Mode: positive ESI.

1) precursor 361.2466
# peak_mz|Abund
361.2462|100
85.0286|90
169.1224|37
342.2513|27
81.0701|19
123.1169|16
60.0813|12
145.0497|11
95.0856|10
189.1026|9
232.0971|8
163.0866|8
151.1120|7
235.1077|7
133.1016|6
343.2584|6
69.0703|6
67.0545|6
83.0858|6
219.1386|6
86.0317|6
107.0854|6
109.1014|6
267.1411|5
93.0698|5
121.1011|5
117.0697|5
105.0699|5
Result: By mass alone: 151.1120 C10H15O+, 133.1016 C10H13+, 123.1169 C9H15+, 121.1011 C9H13+, 117.0697 C9H9+, 109.1014 C8H13+, 107.0854 C8H11+, 105.0699 C8H9+, 95.0856 C7H11+, 93.0698 C7H9+, 85.0286 C4H5O2+, 83.0858 C6H11+, 81.0701 C6H9+, 69.0703 C5H9+, 67.0545 C5H7+, 60.0813 C3H10N+. Possible markers: 85.0286 (the acylcarnitine marker). RT 3.9 min.

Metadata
Source: Homo sapiens
Acquired on: Q Exactive
Study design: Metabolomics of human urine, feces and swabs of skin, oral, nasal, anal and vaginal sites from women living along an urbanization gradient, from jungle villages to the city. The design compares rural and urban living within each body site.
Material: urine
Extract: methanol
Clinical group: healthy
Method: C18 positive ESI, Q Exactive
Data set: Amerindians UrbanizationGradient
